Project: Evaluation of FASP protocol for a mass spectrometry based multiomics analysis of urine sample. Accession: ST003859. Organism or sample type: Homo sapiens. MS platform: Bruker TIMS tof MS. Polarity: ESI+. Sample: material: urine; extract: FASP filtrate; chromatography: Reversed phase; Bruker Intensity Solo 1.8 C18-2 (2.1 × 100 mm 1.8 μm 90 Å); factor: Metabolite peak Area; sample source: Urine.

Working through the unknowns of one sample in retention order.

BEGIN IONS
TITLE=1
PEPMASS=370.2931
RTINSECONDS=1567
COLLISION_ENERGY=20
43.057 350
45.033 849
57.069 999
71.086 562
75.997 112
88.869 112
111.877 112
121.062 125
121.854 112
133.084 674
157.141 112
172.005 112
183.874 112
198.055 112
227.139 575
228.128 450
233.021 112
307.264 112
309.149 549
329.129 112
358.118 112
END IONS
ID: Best ion formula, uncertain: C21H40NO4+. This scan alone may not settle the call.

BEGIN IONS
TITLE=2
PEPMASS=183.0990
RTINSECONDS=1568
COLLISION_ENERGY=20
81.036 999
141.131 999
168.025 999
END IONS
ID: Best ion formula, uncertain: C10H15O3+. This scan alone may not settle the call. Much of the strong signal is not assigned to this ion.

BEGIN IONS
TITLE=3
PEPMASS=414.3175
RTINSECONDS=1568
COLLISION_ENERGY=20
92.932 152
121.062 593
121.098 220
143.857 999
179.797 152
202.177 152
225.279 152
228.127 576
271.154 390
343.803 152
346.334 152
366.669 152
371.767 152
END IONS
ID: Best ion formula, uncertain: C23H44NO5+. The call may need more than this one scan. Much of the strong signal is not assigned to this ion.

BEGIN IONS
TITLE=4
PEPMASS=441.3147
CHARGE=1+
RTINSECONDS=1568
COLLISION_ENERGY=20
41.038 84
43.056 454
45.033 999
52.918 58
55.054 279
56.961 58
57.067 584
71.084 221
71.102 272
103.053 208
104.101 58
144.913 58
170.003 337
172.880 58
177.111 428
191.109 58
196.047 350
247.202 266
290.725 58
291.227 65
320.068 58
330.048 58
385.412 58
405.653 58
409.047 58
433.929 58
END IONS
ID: Small ions: 71.084 C5H11+, 55.054 C4H7+, 45.033 C2H5O+, 43.056 C3H7+, 41.038 C3H5+.

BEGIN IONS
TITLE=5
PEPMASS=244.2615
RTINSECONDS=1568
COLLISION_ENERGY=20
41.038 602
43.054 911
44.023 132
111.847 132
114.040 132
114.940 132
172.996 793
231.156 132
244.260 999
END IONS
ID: Small ions: 43.054 C3H7+, 41.038 C3H5+.

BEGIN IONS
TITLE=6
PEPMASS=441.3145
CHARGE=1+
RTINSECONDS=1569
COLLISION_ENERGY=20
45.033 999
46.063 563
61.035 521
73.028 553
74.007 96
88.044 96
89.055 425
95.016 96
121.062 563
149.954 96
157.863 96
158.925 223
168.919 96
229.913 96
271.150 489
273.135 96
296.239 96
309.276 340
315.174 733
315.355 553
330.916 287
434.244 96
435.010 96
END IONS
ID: Losses from the precursor: C5H8O4 to 309.276. Small ions: 73.028 C3H5O2+, 46.063 C2H8N+, 45.033 C2H5O+.

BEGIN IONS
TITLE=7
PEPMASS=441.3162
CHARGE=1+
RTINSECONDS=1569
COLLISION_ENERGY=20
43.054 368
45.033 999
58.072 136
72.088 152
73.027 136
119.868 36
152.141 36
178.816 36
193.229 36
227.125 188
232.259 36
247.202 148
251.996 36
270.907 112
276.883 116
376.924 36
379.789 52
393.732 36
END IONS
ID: Small ions: 73.027 C3H5O2+, 45.033 C2H5O+, 43.054 C3H7+. Ranked ion formulas (unconfirmed): C25H45O6+ (47% of fragment height).

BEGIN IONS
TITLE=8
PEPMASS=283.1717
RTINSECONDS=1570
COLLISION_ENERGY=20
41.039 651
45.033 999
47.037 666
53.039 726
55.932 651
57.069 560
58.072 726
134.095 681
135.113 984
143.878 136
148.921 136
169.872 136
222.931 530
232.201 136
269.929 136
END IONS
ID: Small ions: 57.069 C4H9+, 53.039 C4H5+, 45.033 C2H5O+, 41.039 C3H5+.

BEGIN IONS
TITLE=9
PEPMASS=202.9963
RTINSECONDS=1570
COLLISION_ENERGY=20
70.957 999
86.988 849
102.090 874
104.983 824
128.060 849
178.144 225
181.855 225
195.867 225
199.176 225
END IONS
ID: Likely inorganic or metal-containing ion. This scan alone may not settle the call. Confidence 0.78.

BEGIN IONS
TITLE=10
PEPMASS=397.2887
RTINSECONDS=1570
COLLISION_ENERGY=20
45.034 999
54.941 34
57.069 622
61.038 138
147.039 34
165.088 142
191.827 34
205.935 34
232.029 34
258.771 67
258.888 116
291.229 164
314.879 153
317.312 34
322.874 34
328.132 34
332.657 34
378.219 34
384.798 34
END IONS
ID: Small ions: 57.069 C4H9+, 45.034 C2H5O+.

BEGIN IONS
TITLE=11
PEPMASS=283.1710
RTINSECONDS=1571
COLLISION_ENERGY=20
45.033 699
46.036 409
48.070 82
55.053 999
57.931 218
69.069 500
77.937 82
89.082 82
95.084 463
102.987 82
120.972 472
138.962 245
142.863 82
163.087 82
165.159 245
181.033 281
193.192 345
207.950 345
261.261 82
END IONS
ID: Small ions: 69.069 C5H9+, 55.053 C4H7+, 45.033 C2H5O+. Ranked ion formulas (unconfirmed): C16H27O2S+ (46% of fragment height); C12H27O7+ (33% of fragment height).

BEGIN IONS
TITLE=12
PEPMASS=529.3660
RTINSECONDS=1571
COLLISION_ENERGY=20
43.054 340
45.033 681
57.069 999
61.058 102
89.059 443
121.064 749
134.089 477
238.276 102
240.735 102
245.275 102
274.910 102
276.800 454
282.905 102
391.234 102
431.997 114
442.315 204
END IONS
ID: Small ions: 89.059 C4H9O2+, 57.069 C4H9+, 45.033 C2H5O+, 43.054 C3H7+. Commonly read as 89.059 (polyethylene glycol unit), though other structures fit.

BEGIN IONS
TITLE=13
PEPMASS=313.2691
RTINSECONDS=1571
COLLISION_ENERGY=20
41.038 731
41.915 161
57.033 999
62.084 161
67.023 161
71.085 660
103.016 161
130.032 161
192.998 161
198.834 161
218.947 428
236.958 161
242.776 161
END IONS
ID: Best ion formula, uncertain: C19H37O3+. This scan alone may not settle the call. Confidence 0.89.
Peak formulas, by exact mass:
41.038 C3H5+
57.033 C3H5O+
71.085 C5H11+

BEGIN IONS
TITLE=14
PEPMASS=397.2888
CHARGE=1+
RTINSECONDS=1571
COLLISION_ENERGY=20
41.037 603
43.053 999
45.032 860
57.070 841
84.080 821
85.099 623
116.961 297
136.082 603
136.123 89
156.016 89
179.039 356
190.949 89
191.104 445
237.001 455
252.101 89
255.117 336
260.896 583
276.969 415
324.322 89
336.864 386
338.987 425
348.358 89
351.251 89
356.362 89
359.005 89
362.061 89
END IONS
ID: Small ions: 85.099 C6H13+, 84.080 C5H10N+, 57.070 C4H9+, 45.032 C2H5O+, 43.053 C3H7+, 41.037 C3H5+. Commonly read as 84.080 (lysine or pipecolate immonium), though other structures fit.

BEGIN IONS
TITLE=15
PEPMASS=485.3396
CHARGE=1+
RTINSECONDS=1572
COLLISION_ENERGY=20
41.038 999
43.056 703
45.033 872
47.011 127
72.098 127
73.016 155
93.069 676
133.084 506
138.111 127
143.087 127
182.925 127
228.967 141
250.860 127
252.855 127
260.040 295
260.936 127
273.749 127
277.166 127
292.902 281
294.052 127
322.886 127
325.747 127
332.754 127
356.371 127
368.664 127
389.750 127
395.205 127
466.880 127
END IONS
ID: Small ions: 45.033 C2H5O+, 43.056 C3H7+, 41.038 C3H5+.
